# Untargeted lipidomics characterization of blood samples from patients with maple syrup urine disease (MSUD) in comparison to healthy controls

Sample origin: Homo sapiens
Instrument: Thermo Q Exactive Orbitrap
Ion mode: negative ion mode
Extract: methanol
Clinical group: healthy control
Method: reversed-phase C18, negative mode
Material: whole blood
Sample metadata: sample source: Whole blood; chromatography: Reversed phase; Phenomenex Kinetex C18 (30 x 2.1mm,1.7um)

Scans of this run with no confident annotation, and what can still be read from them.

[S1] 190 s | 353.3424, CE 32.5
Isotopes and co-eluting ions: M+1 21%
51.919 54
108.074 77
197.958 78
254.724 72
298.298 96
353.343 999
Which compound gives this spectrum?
Best ion formula, uncertain: C23H45O2-.

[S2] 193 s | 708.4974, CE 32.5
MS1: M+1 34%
59.012 96
78.957 248
133.096 93
291.003 95
303.233 999 C20H31O2-
365.753 95
422.270 214
Which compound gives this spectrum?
Best ion formula, uncertain: C40H71NO7P-.

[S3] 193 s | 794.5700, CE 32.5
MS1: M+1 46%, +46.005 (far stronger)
59.012 222
78.957 240
81.111 83
129.054 79
143.070 134 C7H11O3-
203.179 120
255.233 999 C16H31O2-
256.236 850
257.239 398
279.233 410 C18H31O2-
296.043 79
329.249 136
331.265 215
345.245 173 C25H31N-•
347.260 104
463.247 82
586.213 85
720.542 95
What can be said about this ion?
Likely formula C45H82NO8P ([M-H]-, ion C45H81NO8P-). Class: Glycerophospholipids. A better scan would help confirm this.

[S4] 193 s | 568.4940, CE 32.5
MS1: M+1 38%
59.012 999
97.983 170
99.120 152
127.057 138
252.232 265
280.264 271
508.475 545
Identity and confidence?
Best ion formula, uncertain: C34H66NO5-. Much of the strong signal is not assigned to this ion.

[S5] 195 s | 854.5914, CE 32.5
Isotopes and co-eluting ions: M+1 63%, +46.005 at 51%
65.018 72
124.040 76 C6H6NO2-
140.002 70
147.838 92
269.249 542 C17H33O2-
280.821 89
300.892 86
303.233 999 C20H31O2-
304.237 257
305.241 159
384.110 74
410.714 73
525.325 86
643.515 82
780.562 120
816.086 92
Annotation?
Best ion formula, uncertain: C47H85NO10P-.

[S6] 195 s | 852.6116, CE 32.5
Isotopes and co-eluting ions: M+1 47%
78.957 75
259.243 69 C19H31-
303.233 999 C20H31O2-
303.268 46
329.248 129 C22H33O2-
474.335 71 C25H49NO5P-
492.347 116
778.575 133 C45H81NO7P- loss of C3H6O2
Which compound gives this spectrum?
Tentatively the lipid PC O-38:5 (C46H84NO7P, [M+CH3COO]-).

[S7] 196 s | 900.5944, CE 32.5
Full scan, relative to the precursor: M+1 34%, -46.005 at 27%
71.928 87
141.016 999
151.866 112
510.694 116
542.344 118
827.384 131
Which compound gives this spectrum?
Best ion formula, uncertain: C48H87NO12P-. Another ion of the same compound would help confirm this. Much of the strong signal is not assigned to this ion.

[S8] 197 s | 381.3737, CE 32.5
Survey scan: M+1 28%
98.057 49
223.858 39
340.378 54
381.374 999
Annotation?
Best ion formula, uncertain: C25H49O2-.

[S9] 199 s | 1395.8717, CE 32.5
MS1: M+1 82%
100.039 235
101.023 361
113.023 837
119.034 158
125.023 47
143.034 184
160.060 60 C6H10NO4-
161.044 478 C6H9O5-
179.055 154 C6H11O6-
202.071 60 C8H12NO5-
220.082 152 C8H14NO6-
221.066 178 C8H13O7-
424.146 76
646.612 95
808.667 150
970.724 131
1132.774 295 C60H110NO18-
1335.851 999 C68H123N2O23- loss of C2H4O2
Best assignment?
Tentatively GA1 d18:1/24:1, CCCCCCCCC=CCCCCCCCCCCCCCC(=O)NC(COC1OC(CO)C(OC2OC(CO)C(OC3OC(CO)C(O)C(OC4OC(CO)C(O)C(O)C4O)C3NC(C)=O)C(O)C2O)C(O)C1O)C(O)C=CCCCCCCCCCCCCC or a related isomer (C68H124N2O23, [M+CH3COO]-). Another ion of the same compound would help confirm this.

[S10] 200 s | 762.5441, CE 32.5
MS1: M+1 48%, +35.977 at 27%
53.031 97
59.012 91
78.957 569
96.115 112
132.021 107
140.011 148 C2H7NO4P-
168.042 320 C4H11NO4P-
303.234 269
329.248 999 C22H33O2-
602.498 138
685.341 126
688.550 385
Which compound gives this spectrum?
Likely formula C44H78NO7P ([M-H]-, ion C44H77NO7P-). Class: Glycerophospholipids.

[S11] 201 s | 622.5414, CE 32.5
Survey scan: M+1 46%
59.012 999
125.955 99
191.143 119 C13H19O-
235.207 194 C16H27O-
265.255 122
283.265 114
306.280 182 C20H36NO-
308.296 499 C20H38NO-
502.209 96
521.138 122
562.520 368 C36H68NO3- loss of C2H4O2
What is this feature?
Ion formula C38H72NO5-; adduct and structure open.

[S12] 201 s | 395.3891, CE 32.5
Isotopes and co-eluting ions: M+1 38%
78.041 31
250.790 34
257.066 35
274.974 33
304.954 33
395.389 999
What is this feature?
Best ion formula, uncertain: C26H51O2-.

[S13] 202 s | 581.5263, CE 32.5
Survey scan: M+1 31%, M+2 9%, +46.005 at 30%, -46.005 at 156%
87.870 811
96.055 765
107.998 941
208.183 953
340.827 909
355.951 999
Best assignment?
Best ion formula, uncertain: C35H69N2O4-. A better scan would help confirm this. Much of the strong signal is not assigned to this ion.

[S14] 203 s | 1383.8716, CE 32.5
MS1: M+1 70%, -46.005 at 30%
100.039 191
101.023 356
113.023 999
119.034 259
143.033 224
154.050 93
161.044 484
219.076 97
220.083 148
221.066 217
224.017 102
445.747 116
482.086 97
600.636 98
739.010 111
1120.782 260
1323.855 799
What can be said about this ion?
Best ion formula, uncertain: C69H127N2O25-. This spectrum alone may not be enough to confirm it.

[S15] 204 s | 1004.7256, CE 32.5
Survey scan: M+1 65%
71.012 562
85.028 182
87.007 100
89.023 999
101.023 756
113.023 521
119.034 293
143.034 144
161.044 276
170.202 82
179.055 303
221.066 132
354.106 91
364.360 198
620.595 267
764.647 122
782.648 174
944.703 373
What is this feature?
Best ion formula, uncertain: C54H102NO15-. A better scan would help confirm this. Much of the strong signal is not assigned to this ion.

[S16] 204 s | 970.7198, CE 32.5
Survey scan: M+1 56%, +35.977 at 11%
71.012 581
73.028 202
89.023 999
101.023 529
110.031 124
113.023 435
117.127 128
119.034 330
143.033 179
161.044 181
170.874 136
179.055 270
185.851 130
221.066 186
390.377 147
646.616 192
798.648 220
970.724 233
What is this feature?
Ion formula C54H100NO13-; adduct and structure open. A better scan would help confirm this. Much of the strong signal is not assigned to this ion.

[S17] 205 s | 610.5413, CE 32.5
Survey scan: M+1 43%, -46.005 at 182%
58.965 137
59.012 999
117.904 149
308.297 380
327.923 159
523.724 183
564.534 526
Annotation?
Best ion formula, uncertain: C37H72NO5-. Much of the strong signal is not assigned to this ion.

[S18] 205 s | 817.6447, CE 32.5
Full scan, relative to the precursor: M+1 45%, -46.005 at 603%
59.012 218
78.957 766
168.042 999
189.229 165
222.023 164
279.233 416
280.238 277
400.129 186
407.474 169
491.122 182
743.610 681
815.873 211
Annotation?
Best ion formula, uncertain: C45H90N2O8P-. Another ion of the same compound would help confirm this.

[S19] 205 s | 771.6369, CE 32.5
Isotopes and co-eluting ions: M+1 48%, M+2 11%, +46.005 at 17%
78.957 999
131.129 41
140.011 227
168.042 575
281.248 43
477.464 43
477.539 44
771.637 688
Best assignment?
Best ion formula, uncertain: C44H88N2O6P-.

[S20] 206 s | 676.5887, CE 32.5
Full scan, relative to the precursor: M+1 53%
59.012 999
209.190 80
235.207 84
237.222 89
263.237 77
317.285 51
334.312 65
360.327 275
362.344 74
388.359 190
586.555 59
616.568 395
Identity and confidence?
Ion formula C42H78NO5-; adduct and structure open. Much of the strong signal is not assigned to this ion.

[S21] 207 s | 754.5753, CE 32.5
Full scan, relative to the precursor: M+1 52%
78.957 91
140.011 51 C2H7NO4P-
196.037 61 C5H11NO5P-
279.233 999 C18H31O2-
281.248 305 C18H33O2-
307.264 518 C20H35O2-
309.281 62
335.295 188 C22H39O2-
492.350 43
754.578 41 precursor
Annotation?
Likely formula C43H82NO7P ([M-H]-, ion C43H81NO7P-). Class: Glycerophospholipids.

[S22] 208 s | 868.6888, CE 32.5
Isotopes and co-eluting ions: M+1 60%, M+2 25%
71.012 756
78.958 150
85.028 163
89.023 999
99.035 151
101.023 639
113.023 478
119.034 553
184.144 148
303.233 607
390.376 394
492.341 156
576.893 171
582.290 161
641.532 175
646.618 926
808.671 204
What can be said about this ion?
Ion formula C50H94NO10-; adduct and structure open. A better scan would help confirm this. Much of the strong signal is not assigned to this ion.

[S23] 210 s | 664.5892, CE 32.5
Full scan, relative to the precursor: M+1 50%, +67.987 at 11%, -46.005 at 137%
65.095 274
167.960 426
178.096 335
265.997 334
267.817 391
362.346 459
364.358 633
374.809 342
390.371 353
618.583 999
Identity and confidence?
Best ion formula, uncertain: C41H78NO5-.

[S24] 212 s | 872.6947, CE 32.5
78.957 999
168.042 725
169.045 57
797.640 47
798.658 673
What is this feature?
Ion formula C49H96N2O8P-; adduct and structure open. The selected precursor is its M+1 isotope peak.

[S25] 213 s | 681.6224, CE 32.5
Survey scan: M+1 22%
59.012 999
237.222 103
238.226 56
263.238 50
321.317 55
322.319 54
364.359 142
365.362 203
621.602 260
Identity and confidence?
Ion formula C42H82NO5-; adduct and structure open. The selected precursor is its M+1 isotope peak.
